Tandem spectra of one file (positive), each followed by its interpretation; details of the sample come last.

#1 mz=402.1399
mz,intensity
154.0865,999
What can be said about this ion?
Best ion formula, uncertain: C17H24NO10+. CE 27.5.
Assigned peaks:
  154.0865 = C8H12NO2+
Ranked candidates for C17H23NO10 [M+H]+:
  0.10 NCCc1ccc(O)c(OC2OC(COC(=O)CC(=O)O)C(O)C(O)C2O)c1 (in silico)
  0.90 something else

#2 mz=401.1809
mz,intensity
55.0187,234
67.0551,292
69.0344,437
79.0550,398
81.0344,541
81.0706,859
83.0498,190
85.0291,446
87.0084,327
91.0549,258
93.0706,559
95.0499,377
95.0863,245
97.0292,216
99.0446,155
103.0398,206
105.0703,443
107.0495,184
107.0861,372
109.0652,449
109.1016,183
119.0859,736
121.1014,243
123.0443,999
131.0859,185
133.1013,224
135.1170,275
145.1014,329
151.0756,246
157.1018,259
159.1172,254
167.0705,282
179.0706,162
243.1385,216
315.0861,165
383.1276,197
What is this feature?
Ion C19H29O9+, likely [M+H]+ of C19H28O9; structure open. CE 27.5.
Assigned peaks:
  243.1385 = C16H19O2+
  179.0706 = C10H11O3+
  167.0705 = C9H11O3+
  159.1172 = C12H15+
  157.1018 = C12H13+
  151.0756 = C9H11O2+
  145.1014 = C11H13+
  135.1170 = C10H15+
  133.1013 = C10H13+
  131.0859 = C10H11+
  123.0443 = C7H7O2+
  121.1014 = C9H13+
  119.0859 = C9H11+
  109.1016 = C8H13+
  109.0652 = C7H9O+
  107.0861 = C8H11+
  107.0495 = C7H7O+
  105.0703 = C8H9+
  103.0398 = C4H7O3+
  99.0446 = C5H7O2+
  97.0292 = C5H5O2+
  95.0863 = C7H11+
  95.0499 = C6H7O+
  93.0706 = C7H9+
  91.0549 = C7H7+
  87.0084 = C3H3O3+
  85.0291 = C4H5O2+
  83.0498 = C5H7O+
  81.0706 = C6H9+
  81.0344 = C5H5O+
  79.0550 = C6H7+
  69.0344 = C4H5O+
  67.0551 = C5H7+
  55.0187 = C3H3O+

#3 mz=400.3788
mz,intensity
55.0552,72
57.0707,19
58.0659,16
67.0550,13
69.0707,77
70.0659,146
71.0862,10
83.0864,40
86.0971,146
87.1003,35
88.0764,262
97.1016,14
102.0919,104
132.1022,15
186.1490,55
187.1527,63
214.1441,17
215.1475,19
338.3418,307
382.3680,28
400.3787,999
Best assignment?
Ion C24H50NO3+, likely [M+H]+ of C24H49NO3; structure open. Class: Organonitrogen compounds. CE 27.5.
Assigned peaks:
  400.3787 = C24H50NO3+ (precursor)
  382.3680 = C24H48NO2+ loss of H2O
  338.3418 = C22H44NO+ loss of C2H6O2
  186.1490 = C10H20NO2+
  132.1022 = C6H14NO2+
  102.0919 = C5H12NO+
  97.1016 = C7H13+
  88.0764 = C4H10NO+
  86.0971 = C5H12N+
  83.0864 = C6H11+
  70.0659 = C4H8N+
  69.0707 = C5H9+
  67.0550 = C5H7+
  58.0659 = C3H8N+
  57.0707 = C4H9+
  55.0552 = C4H7+
Ranked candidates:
  0.34 CCCCCCCCC=CCCCCCCCCN(CCO)CCOCCO as [M+H]+
  0.04 tris(2-hydroxyethyl)-[(Z)-octadec-9-enyl]azanium, CCCCCCCCC=CCCCCCCCC[N+](CCO)(CCO)CCO as [M]+
  0.62 something else

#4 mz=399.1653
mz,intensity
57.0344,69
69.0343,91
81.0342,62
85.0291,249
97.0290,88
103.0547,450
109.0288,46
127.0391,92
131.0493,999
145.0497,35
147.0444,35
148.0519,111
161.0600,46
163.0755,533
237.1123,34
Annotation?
[M+H-H2O]+ of C19H28O10; a weak lead is COc1cc(C=CCO)ccc1OC(CO)COC1OC(CO)C(O)C(O)C1O or something close to it. CE 27.5.
Assigned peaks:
  163.0755 = C10H11O2+
  161.0600 = C10H9O2+
  148.0519 = C9H8O2+•
  131.0493 = C9H7O+
  127.0391 = C6H7O3+
  109.0288 = C6H5O2+
  103.0547 = C8H7+
  97.0290 = C5H5O2+
  85.0291 = C4H5O2+
  81.0342 = C5H5O+
  69.0343 = C4H5O+
  57.0344 = C3H5O+
Ranked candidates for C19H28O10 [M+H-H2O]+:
  0.14 COc1cc(C=CCO)ccc1OC(CO)COC1OC(CO)C(O)C(O)C1O
  0.04 COc1cc(C=CCOC(CO)COC2OC(CO)C(O)C(O)C2O)ccc1O
  0.82 something else

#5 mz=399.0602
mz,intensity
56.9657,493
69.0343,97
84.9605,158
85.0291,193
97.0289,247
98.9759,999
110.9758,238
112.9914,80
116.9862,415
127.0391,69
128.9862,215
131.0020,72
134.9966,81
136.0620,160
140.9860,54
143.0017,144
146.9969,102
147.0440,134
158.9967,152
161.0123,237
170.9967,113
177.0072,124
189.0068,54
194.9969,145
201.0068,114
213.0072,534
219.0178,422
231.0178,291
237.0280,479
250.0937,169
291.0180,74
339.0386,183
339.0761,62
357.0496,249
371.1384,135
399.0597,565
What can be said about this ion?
Probably not a sample metabolite as such: calcium adduct ion, CaC15H19O10+. CE 27.5.

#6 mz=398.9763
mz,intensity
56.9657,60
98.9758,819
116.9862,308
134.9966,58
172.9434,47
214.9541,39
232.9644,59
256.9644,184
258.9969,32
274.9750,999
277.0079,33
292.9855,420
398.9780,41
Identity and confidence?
Reads as inorganic or metal-containing ion. CE 27.5.

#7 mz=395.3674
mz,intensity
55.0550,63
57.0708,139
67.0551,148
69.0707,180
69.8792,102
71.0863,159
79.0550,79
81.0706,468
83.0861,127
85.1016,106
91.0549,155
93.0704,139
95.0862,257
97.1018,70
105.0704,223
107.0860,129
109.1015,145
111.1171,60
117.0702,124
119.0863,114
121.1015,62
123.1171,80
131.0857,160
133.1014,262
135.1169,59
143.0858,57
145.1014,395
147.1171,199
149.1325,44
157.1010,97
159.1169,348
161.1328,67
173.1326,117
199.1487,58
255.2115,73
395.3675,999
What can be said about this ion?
Ion C29H47+, likely [M+H-2H2O]+ of C29H50O2; structure open. Class: Steroids and steroid derivatives. CE 27.5.
Assigned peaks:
  395.3675 = C29H47+ (precursor)
  255.2115 = C19H27+
  199.1487 = C15H19+
  173.1326 = C13H17+
  161.1328 = C12H17+
  159.1169 = C12H15+
  157.1010 = C12H13+
  149.1325 = C11H17+
  147.1171 = C11H15+
  145.1014 = C11H13+
  143.0858 = C11H11+
  135.1169 = C10H15+
  133.1014 = C10H13+
  131.0857 = C10H11+
  123.1171 = C9H15+
  121.1015 = C9H13+
  119.0863 = C9H11+
  117.0702 = C9H9+
  111.1171 = C8H15+
  109.1015 = C8H13+
  107.0860 = C8H11+
  105.0704 = C8H9+
  97.1018 = C7H13+
  95.0862 = C7H11+
  93.0704 = C7H9+
  91.0549 = C7H7+
  85.1016 = C6H13+
  83.0861 = C6H11+
  81.0706 = C6H9+
  79.0550 = C6H7+
  71.0863 = C5H11+
  69.0707 = C5H9+
  67.0551 = C5H7+
  57.0708 = C4H9+
  55.0550 = C4H7+

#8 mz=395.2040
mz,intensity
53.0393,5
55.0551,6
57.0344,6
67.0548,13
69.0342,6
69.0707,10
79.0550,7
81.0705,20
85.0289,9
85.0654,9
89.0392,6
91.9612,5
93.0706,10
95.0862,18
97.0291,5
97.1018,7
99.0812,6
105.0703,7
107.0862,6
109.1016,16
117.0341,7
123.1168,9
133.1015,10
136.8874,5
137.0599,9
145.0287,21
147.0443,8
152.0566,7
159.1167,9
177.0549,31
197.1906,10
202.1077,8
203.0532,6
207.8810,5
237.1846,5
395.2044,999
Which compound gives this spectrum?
Best ion formula, uncertain: C19H32NaO7+. This spectrum alone may not be enough to confirm it. CE 27.5.
Assigned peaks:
  395.2044 = C19H32NaO7+ (precursor)
  237.1846 = C15H25O2+
  203.0532 = C6H12NaO6+
  197.1906 = C13H25O+
  177.0549 = C10H9O3+
  159.1167 = C12H15+
  147.0443 = C9H7O2+
  145.0287 = C9H5O2+
  137.0599 = C8H9O2+
  133.1015 = C10H13+
  123.1168 = C9H15+
  117.0341 = C8H5O+
  109.1016 = C8H13+
  107.0862 = C8H11+
  105.0703 = C8H9+
  99.0812 = C6H11O+
  97.1018 = C7H13+
  97.0291 = C5H5O2+
  95.0862 = C7H11+
  93.0706 = C7H9+
  89.0392 = C7H5+
  85.0654 = C5H9O+
  85.0289 = C4H5O2+
  81.0705 = C6H9+
  79.0550 = C6H7+
  69.0707 = C5H9+
  69.0342 = C4H5O+
  67.0548 = C5H7+
  57.0344 = C3H5O+
  55.0551 = C4H7+
  53.0393 = C4H5+

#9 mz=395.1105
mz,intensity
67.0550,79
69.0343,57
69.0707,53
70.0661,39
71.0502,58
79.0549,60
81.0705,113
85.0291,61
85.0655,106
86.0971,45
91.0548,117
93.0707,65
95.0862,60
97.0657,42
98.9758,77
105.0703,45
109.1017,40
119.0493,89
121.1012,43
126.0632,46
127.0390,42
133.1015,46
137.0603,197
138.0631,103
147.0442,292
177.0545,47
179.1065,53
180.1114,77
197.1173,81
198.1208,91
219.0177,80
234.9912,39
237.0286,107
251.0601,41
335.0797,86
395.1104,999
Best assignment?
By mass alone: 137.0603 C8H9O2+, 133.1015 C10H13+, 127.0390 C6H7O3+, 121.1012 C9H13+, 109.1017 C8H13+, 105.0703 C8H9+, 95.0862 C7H11+, 91.0548 C7H7+, 86.0971 C5H12N+, 85.0655 C5H9O+, 85.0291 C4H5O2+, 81.0705 C6H9+, 79.0549 C6H7+. Possible markers: 91.0548 (benzyl or tropylium), 86.0971 (leucine or isoleucine immonium). CE 27.5.

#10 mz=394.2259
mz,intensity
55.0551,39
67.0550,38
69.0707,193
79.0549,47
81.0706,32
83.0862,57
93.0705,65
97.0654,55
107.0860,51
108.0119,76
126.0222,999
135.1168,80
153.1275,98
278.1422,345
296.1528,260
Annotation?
Ion C18H36NO6S+, likely [M+H]+ of C18H35NO6S; structure open. CE 27.5.
Assigned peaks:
  296.1528 = C12H26NO5S+ loss of C6H10O
  278.1422 = C12H24NO4S+
  153.1275 = C10H17O+
  135.1168 = C10H15+
  126.0222 = C2H8NO3S+
  108.0119 = C2H6NO2S+
  107.0860 = C8H11+
  97.0654 = C6H9O+
  93.0705 = C7H9+
  83.0862 = C6H11+
  79.0549 = C6H7+
  69.0707 = C5H9+
Ranked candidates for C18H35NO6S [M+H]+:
  0.09 O=C(O)CCCCCCCCCCCCCCC(=O)NCCS(=O)(=O)O (in silico)
  0.07 CCCCCCCCCC(=O)OCCCCCC(=O)NCCS(=O)(=O)O (in silico)
  0.03 O=C(CCCCCCO)CCCCCCCCC(=O)NCCS(=O)(=O)O (in silico)
  0.81 something else

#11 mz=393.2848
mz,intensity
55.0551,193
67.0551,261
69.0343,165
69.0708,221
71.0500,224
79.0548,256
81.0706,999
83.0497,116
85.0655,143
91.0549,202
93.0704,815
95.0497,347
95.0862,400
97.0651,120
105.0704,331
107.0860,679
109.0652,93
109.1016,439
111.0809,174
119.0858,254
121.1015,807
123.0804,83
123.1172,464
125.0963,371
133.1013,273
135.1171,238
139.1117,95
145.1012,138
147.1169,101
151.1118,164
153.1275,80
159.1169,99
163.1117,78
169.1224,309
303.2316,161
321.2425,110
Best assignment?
Best ion formula, uncertain: C20H41O7+. CE 27.5.
Assigned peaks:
  321.2425 = C20H33O3+ loss of H8O4
  303.2316 = C20H31O2+ loss of H10O5
  169.1224 = C10H17O2+
  163.1117 = C11H15O+
  159.1169 = C12H15+
  153.1275 = C10H17O+
  151.1118 = C10H15O+
  147.1169 = C11H15+
  145.1012 = C11H13+
  139.1117 = C9H15O+
  135.1171 = C10H15+
  133.1013 = C10H13+
  125.0963 = C8H13O+
  123.1172 = C9H15+
  123.0804 = C8H11O+
  121.1015 = C9H13+
  119.0858 = C9H11+
  111.0809 = C7H11O+
  109.1016 = C8H13+
  109.0652 = C7H9O+
  107.0860 = C8H11+
  105.0704 = C8H9+
  97.0651 = C6H9O+
  95.0862 = C7H11+
  95.0497 = C6H7O+
  93.0704 = C7H9+
  91.0549 = C7H7+
  85.0655 = C5H9O+
  83.0497 = C5H7O+
  81.0706 = C6H9+
  79.0548 = C6H7+
  71.0500 = C4H7O+
  69.0708 = C5H9+
  69.0343 = C4H5O+
  67.0551 = C5H7+
  55.0551 = C4H7+

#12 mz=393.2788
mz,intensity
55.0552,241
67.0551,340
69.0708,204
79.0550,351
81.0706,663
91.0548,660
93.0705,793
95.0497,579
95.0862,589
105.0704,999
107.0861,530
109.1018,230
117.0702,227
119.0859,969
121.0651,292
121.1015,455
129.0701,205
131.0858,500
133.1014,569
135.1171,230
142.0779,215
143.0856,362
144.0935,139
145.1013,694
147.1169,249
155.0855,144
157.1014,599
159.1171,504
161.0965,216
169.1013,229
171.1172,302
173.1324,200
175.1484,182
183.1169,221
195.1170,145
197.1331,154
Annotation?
Ion C27H37O2+, likely [M+H]+ of C27H36O2; structure open. Class: Prenol lipids. CE 27.5.
Assigned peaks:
  197.1331 = C15H17+
  195.1170 = C15H15+
  183.1169 = C14H15+
  175.1484 = C13H19+
  173.1324 = C13H17+
  171.1172 = C13H15+
  169.1013 = C13H13+
  161.0965 = C11H13O+
  159.1171 = C12H15+
  157.1014 = C12H13+
  155.0855 = C12H11+
  147.1169 = C11H15+
  145.1013 = C11H13+
  144.0935 = C11H12+•
  143.0856 = C11H11+
  142.0779 = C11H10+•
  135.1171 = C10H15+
  133.1014 = C10H13+
  131.0858 = C10H11+
  129.0701 = C10H9+
  121.1015 = C9H13+
  121.0651 = C8H9O+
  119.0859 = C9H11+
  117.0702 = C9H9+
  109.1018 = C8H13+
  107.0861 = C8H11+
  105.0704 = C8H9+
  95.0862 = C7H11+
  95.0497 = C6H7O+
  93.0705 = C7H9+
  91.0548 = C7H7+
  81.0706 = C6H9+
  79.0550 = C6H7+
  69.0708 = C5H9+
  67.0551 = C5H7+
  55.0552 = C4H7+
Ranked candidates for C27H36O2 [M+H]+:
  0.37 3-hydroxy-10'-apo-alpha-carotenal, CC(C=CC=O)=CC=CC=C(C)C=CC=C(C)C=CC1C(C)=CC(O)CC1(C)C
  0.63 something else

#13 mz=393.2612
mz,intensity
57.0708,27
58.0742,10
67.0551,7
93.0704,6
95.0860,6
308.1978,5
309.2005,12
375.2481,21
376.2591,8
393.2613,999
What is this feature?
Best ion formula, uncertain: C21H38NaO5+. CE 27.5.
Assigned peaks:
  393.2613 = C21H38NaO5+ (precursor)
  95.0860 = C7H11+
  93.0704 = C7H9+
  67.0551 = C5H7+
  57.0708 = C4H9+

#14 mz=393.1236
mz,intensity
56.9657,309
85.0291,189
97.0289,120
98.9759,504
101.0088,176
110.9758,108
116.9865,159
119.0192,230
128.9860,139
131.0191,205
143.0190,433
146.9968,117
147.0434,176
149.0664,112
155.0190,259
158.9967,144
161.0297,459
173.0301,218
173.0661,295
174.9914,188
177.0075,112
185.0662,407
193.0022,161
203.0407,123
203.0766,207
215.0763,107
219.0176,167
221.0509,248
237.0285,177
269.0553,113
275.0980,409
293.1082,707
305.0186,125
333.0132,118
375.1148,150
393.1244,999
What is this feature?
Neutral losses: H2O to 375.1148. By mass alone: 97.0289 C5H5O2+, 85.0291 C4H5O2+. CE 27.5.

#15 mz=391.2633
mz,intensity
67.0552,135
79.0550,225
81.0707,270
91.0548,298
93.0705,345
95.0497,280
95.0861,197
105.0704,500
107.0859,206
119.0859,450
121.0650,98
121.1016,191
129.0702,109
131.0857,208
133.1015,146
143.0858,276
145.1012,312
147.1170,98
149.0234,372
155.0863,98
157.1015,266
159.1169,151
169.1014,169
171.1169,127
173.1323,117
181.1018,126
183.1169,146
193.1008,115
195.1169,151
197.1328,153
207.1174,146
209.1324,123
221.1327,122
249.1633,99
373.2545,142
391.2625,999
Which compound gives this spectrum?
Best ion formula, uncertain: C27H35O2+. CE 27.5.
Assigned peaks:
  391.2625 = C27H35O2+ (precursor)
  373.2545 = C27H33O+ loss of H2O
  249.1633 = C19H21+
  221.1327 = C17H17+
  209.1324 = C16H17+
  207.1174 = C16H15+
  197.1328 = C15H17+
  195.1169 = C15H15+
  193.1008 = C15H13+
  183.1169 = C14H15+
  181.1018 = C14H13+
  173.1323 = C13H17+
  171.1169 = C13H15+
  169.1014 = C13H13+
  159.1169 = C12H15+
  157.1015 = C12H13+
  155.0863 = C12H11+
  147.1170 = C11H15+
  145.1012 = C11H13+
  143.0858 = C11H11+
  133.1015 = C10H13+
  131.0857 = C10H11+
  129.0702 = C10H9+
  121.1016 = C9H13+
  121.0650 = C8H9O+
  119.0859 = C9H11+
  107.0859 = C8H11+
  105.0704 = C8H9+
  95.0861 = C7H11+
  95.0497 = C6H7O+
  93.0705 = C7H9+
  91.0548 = C7H7+
  81.0707 = C6H9+
  79.0550 = C6H7+
  67.0552 = C5H7+

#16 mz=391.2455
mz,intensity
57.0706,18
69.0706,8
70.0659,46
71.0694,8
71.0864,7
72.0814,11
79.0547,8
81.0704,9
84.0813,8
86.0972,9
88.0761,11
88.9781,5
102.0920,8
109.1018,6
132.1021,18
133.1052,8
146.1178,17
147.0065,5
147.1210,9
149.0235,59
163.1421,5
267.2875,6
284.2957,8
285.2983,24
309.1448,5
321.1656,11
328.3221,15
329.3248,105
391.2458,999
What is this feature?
By mass alone: 146.1178 C7H16NO2+, 132.1021 C6H14NO2+, 109.1018 C8H13+, 102.0920 C5H12NO+, 88.0761 C4H10NO+, 86.0972 C5H12N+, 84.0813 C5H10N+, 81.0704 C6H9+, 79.0547 C6H7+, 72.0814 C4H10N+. CE 27.5.

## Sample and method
Organism listed for the study: Robinia pseudoacacia
MS platform: Q Exactive
Study: Reference metabolome of Robinia pseudoacacia, several tissues, redundant spectra removed
